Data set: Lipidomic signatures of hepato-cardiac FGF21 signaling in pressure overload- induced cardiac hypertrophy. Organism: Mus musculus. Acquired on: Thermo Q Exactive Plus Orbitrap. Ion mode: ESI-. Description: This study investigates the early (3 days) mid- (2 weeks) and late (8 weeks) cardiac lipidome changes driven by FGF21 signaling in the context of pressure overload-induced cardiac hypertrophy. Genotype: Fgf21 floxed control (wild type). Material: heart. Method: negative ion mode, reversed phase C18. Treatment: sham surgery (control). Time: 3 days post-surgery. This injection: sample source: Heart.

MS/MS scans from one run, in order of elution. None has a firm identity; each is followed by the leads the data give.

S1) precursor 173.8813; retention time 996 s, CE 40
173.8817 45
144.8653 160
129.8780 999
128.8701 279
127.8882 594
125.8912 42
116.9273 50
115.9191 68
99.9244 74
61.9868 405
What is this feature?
Reads as inorganic or metal-containing ion. Confidence 0.80. The spectrum may be mixed.

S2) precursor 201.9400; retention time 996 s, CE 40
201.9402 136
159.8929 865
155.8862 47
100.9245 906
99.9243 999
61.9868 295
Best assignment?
Reads as inorganic or metal-containing ion. Confidence 0.80. The spectrum may be mixed.

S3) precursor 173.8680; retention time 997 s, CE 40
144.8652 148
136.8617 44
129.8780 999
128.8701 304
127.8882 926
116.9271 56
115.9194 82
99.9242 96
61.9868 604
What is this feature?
Reads as inorganic or metal-containing ion. Confidence 0.80. The spectrum may be mixed.
